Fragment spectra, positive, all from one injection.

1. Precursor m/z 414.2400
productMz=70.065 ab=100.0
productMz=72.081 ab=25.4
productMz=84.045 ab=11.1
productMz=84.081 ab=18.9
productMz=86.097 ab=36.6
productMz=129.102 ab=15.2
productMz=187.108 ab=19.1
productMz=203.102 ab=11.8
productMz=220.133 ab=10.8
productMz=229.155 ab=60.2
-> Candidate ion formulas, none certain: C23H32N3O4+ (score 0.10, explains 97%). Fragments with one fitting formula: 86.097 C5H12N+, 84.081 C5H10N+, 84.045 C4H6NO+, 72.081 C4H10N+, 70.065 C4H8N+. Possible markers: 86.097 (leucine or isoleucine immonium), 84.081 (lysine or pipecolate immonium), 70.065 (proline immonium). tR 88 s.

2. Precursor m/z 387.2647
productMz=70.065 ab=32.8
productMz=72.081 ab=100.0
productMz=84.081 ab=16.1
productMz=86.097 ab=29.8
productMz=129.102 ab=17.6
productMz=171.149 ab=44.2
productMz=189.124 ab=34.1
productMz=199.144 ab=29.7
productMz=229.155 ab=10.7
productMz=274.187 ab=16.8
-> Candidate ion formulas, none certain: C23H35N2O3+ (score 0.48, explains 78%). Fragments with one fitting formula: 86.097 C5H12N+, 84.081 C5H10N+, 72.081 C4H10N+, 70.065 C4H8N+. Possible markers: 86.097 (leucine or isoleucine immonium), 84.081 (lysine or pipecolate immonium), 70.065 (proline immonium). tR 90 s.

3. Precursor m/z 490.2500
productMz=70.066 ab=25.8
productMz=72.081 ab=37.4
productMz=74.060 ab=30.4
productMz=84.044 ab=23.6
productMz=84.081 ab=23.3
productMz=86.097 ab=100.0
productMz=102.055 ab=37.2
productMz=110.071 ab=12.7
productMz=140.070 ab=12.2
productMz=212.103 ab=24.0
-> Ion formula probably C20H36N5O9+. tR 91 s.
Peaks: 70.066 = C4H8N+ | 72.081 = C4H10N+ | 74.060 = C3H8NO+ | 84.044 = C4H6NO+ | 84.081 = C5H10N+ | 86.097 = C5H12N+ | 102.055 = C4H8NO2+ | 110.071 = C5H8N3+ | 140.070 = C7H10NO2+ | 212.103 = C9H14N3O3+

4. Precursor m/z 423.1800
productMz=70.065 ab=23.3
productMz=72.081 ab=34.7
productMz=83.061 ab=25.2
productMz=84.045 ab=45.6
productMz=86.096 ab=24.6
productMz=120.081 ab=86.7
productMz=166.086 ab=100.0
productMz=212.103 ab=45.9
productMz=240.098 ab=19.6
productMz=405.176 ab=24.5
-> Fragments with one fitting formula: 120.081 C8H10N+, 86.096 C5H12N+, 84.045 C4H6NO+, 83.061 C4H7N2+, 72.081 C4H10N+, 70.065 C4H8N+. Possible markers: 120.081 (phenylalanine immonium), 86.096 (leucine or isoleucine immonium), 84.045 (glutamate or glutamine fragment). tR 91 s.

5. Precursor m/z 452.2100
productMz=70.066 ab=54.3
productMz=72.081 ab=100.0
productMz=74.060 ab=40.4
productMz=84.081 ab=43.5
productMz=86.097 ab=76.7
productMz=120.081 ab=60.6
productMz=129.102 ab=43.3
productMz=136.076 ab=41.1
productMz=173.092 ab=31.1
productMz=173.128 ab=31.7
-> Fragments with one fitting formula: 120.081 C8H10N+, 86.097 C5H12N+, 84.081 C5H10N+, 74.060 C3H8NO+, 72.081 C4H10N+, 70.066 C4H8N+. Possible markers: 120.081 (phenylalanine immonium), 86.097 (leucine or isoleucine immonium), 84.081 (lysine or pipecolate immonium). tR 94 s.

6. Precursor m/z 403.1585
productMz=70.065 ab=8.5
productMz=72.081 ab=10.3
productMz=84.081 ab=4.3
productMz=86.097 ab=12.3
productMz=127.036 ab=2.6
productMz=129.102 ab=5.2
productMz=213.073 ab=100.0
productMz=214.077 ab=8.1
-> Fragments with one fitting formula: 86.097 C5H12N+, 72.081 C4H10N+, 70.065 C4H8N+. tR 103 s.

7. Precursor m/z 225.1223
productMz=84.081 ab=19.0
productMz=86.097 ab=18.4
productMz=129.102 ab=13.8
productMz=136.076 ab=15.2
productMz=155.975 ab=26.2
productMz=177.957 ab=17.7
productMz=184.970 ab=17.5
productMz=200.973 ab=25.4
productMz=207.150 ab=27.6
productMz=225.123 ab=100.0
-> Ion formula probably C9H18N2NaO3+. The call may need more than this one scan. tR 106 s.

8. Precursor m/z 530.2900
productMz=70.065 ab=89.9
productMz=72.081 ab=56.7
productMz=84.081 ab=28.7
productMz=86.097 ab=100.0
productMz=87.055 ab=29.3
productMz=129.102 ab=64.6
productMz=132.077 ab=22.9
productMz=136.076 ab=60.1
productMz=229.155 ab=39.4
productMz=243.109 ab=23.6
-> Fragments with one fitting formula: 87.055 C3H7N2O+, 86.097 C5H12N+, 84.081 C5H10N+, 72.081 C4H10N+, 70.065 C4H8N+. Possible markers: 86.097 (leucine or isoleucine immonium), 84.081 (lysine or pipecolate immonium), 70.065 (proline immonium). tR 109 s.

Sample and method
Organism or sample type: Rattus norvegicus
Instrument: Q Exactive
Study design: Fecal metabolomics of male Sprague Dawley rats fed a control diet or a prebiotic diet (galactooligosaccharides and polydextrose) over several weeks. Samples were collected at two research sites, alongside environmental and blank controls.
Material: feces
Dataset: ONR RatStudy
